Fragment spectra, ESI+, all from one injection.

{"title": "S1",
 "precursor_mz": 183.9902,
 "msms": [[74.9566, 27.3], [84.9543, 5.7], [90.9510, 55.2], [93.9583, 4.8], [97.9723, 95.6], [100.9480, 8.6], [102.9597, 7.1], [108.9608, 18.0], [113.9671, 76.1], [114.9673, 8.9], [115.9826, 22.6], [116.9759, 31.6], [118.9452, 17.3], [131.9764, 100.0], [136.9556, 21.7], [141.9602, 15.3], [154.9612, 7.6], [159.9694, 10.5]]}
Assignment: Reads as inorganic or metal-containing ion. Confidence 0.80. RT 581 s.

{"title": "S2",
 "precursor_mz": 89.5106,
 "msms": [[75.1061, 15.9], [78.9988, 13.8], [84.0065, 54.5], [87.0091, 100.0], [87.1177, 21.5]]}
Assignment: Unassigned. RT 582 s.

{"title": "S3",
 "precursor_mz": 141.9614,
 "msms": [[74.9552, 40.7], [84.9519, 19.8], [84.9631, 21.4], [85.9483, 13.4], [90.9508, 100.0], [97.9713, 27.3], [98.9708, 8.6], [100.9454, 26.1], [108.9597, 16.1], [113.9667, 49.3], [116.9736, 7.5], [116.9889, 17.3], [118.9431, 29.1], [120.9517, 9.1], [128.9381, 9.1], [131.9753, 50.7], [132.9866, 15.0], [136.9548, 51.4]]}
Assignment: Reads as inorganic or metal-containing ion. Confidence 0.80. RT 582 s.

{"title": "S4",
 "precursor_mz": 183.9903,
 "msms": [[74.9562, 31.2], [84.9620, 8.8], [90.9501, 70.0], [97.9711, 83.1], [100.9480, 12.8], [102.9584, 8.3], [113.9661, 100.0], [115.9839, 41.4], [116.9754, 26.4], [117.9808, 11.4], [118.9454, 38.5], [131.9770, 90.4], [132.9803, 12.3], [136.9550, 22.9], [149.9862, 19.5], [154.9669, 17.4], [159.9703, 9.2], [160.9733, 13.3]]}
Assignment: Reads as inorganic or metal-containing ion. Confidence 0.80. RT 582 s.

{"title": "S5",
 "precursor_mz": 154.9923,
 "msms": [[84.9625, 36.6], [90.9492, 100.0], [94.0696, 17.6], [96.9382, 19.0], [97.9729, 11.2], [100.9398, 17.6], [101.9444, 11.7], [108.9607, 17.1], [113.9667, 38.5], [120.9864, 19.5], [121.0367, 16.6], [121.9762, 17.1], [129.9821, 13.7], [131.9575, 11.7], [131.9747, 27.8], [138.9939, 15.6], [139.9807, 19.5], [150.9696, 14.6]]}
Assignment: Reads as inorganic or metal-containing ion. This scan alone may not settle the call. Confidence 0.78. RT 583 s.

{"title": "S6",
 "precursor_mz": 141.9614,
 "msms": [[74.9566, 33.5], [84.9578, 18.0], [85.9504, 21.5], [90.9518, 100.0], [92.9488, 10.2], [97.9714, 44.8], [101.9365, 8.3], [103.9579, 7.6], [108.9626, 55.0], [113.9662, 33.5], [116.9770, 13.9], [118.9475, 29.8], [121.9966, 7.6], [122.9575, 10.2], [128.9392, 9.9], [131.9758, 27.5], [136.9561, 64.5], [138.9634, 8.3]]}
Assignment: Reads as inorganic or metal-containing ion. This scan alone may not settle the call. Confidence 0.78. RT 584 s.

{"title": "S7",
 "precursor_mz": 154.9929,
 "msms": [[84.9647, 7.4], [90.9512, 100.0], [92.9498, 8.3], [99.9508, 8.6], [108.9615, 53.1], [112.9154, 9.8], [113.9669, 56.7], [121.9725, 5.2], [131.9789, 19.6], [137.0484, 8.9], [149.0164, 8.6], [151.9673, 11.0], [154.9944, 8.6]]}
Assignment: Reads as inorganic or metal-containing ion. Confidence 0.80. RT 584 s.

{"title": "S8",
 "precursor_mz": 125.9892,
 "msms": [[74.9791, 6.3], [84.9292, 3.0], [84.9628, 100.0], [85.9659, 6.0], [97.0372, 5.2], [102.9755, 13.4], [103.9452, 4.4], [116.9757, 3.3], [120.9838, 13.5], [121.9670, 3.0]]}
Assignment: Reads as inorganic or metal-containing ion. Confidence 0.80. RT 585 s.

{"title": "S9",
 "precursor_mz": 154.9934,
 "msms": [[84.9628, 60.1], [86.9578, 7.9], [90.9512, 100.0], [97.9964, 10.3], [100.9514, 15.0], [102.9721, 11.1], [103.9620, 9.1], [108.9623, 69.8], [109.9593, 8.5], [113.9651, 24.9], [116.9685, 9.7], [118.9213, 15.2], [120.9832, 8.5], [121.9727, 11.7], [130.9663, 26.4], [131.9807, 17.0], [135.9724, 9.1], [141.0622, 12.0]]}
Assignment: Reads as inorganic or metal-containing ion. This scan alone may not settle the call. Confidence 0.69. RT 587 s.

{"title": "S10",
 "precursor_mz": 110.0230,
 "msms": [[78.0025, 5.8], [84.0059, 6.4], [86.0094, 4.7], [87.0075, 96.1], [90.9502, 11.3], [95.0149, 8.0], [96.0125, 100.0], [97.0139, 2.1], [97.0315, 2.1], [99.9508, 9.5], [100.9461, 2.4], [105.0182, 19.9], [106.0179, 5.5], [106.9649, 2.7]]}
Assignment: Unassigned. RT 588 s.

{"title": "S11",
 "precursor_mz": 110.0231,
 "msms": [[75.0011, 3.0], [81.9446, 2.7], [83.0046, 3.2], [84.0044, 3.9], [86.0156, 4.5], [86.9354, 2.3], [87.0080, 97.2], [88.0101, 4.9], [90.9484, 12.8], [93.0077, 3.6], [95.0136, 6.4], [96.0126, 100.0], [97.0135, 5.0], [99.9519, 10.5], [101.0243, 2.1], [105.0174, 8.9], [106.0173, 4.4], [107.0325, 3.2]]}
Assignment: Unassigned. RT 591 s.

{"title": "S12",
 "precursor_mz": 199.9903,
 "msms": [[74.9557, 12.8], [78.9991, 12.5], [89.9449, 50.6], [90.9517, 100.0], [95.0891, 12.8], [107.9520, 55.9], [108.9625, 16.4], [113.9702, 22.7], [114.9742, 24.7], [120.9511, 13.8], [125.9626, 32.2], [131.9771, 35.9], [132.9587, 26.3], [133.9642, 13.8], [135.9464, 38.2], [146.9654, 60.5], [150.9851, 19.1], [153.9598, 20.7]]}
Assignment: Reads as inorganic or metal-containing ion. This scan alone may not settle the call. Confidence 0.78. RT 591 s.

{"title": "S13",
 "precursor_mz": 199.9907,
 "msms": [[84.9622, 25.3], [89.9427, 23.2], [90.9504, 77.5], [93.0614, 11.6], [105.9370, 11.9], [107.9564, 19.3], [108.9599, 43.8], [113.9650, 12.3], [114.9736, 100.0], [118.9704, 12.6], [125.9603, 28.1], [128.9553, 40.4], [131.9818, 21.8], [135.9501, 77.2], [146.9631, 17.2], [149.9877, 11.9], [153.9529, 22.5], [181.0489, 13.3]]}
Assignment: Reads as inorganic or metal-containing ion. Confidence 0.80. RT 592 s.

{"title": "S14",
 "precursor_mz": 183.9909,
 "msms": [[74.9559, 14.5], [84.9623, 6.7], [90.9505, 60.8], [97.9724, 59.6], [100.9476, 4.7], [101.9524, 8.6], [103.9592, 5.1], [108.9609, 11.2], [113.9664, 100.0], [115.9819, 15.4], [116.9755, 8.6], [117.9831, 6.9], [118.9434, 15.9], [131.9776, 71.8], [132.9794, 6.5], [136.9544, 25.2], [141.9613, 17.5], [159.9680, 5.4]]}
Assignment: Reads as inorganic or metal-containing ion. Confidence 0.80. RT 594 s.

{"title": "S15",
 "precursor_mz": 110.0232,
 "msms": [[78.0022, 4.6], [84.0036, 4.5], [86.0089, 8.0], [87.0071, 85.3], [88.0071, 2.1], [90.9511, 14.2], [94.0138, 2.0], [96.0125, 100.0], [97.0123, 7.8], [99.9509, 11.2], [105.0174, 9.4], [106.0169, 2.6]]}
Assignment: Unknown. RT 595 s.

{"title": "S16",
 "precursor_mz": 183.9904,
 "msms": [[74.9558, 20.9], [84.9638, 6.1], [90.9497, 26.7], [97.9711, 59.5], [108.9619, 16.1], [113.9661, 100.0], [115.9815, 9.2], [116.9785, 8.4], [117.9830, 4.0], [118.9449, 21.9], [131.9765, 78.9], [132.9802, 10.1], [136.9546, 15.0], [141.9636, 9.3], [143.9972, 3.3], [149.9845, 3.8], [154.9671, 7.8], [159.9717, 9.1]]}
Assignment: Reads as inorganic or metal-containing ion. Confidence 0.80. RT 595 s.

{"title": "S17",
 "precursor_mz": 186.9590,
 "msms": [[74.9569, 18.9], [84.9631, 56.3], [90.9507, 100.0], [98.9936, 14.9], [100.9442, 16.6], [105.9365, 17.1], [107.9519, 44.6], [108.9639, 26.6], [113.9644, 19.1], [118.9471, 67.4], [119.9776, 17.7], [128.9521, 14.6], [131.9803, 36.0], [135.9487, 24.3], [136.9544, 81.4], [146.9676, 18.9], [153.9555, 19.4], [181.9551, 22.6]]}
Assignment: Reads as inorganic or metal-containing ion. This scan alone may not settle the call. Confidence 0.78. RT 595 s.

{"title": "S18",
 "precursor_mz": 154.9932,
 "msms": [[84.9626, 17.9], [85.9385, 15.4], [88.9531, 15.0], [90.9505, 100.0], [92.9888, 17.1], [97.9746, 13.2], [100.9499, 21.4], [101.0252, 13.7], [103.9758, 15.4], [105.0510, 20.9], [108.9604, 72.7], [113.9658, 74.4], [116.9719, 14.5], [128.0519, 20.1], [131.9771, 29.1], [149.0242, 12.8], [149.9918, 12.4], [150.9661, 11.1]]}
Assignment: Reads as inorganic or metal-containing ion. This scan alone may not settle the call. Confidence 0.70. RT 595 s.

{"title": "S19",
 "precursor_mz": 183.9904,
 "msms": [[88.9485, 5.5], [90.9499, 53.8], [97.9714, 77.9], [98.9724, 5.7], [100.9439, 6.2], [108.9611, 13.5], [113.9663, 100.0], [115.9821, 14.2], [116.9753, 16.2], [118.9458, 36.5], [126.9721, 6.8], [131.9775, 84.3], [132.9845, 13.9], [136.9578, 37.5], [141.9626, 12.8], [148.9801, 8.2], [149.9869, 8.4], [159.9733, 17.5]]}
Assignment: Reads as inorganic or metal-containing ion. Confidence 0.80. RT 596 s.

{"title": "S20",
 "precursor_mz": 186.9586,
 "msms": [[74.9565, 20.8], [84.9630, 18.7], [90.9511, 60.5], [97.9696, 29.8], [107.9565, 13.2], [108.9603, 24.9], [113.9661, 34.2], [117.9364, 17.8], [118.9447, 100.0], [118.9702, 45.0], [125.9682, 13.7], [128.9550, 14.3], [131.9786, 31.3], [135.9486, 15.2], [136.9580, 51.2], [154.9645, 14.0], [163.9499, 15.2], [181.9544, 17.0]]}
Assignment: Reads as inorganic or metal-containing ion. This scan alone may not settle the call. Confidence 0.78. RT 597 s.

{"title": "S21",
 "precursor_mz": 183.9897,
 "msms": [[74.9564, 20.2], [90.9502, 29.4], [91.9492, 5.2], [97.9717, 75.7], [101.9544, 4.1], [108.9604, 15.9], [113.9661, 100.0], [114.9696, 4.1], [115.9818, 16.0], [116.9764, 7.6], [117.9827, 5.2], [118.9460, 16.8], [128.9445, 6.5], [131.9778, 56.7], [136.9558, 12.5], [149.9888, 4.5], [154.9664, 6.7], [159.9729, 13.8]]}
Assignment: Reads as inorganic or metal-containing ion. Confidence 0.80. RT 598 s.

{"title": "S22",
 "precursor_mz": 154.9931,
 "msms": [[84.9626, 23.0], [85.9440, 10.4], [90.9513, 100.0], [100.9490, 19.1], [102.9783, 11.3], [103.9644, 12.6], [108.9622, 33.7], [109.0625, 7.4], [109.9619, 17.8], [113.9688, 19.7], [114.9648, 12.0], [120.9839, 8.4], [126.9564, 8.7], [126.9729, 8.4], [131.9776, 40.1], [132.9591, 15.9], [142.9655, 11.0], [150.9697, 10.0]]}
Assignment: Reads as inorganic or metal-containing ion. This scan alone may not settle the call. Confidence 0.75. RT 598 s.

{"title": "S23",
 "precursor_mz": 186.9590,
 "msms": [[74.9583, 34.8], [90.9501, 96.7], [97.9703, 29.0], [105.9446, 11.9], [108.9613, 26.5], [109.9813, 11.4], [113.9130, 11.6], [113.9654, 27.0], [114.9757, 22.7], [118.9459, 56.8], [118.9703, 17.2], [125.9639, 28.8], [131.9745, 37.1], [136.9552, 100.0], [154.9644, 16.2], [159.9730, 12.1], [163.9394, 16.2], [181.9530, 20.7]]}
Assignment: Reads as inorganic or metal-containing ion. Confidence 0.80. RT 599 s.

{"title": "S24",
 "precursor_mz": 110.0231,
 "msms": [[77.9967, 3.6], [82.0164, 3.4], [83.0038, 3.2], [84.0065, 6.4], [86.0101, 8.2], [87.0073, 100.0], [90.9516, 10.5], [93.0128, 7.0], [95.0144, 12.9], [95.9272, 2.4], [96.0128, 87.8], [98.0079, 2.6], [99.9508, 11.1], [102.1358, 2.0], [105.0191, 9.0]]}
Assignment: No confident match or formula. RT 600 s.

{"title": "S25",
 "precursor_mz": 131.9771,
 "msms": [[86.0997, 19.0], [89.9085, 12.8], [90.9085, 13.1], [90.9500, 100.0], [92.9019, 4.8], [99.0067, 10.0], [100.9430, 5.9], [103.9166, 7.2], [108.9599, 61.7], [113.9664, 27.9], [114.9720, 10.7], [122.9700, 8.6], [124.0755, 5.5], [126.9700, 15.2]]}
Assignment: Reads as inorganic or metal-containing ion. Confidence 0.80. RT 600 s.

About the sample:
The study covers: Mus musculus, Leishmania major
Acquired on: maXis
Data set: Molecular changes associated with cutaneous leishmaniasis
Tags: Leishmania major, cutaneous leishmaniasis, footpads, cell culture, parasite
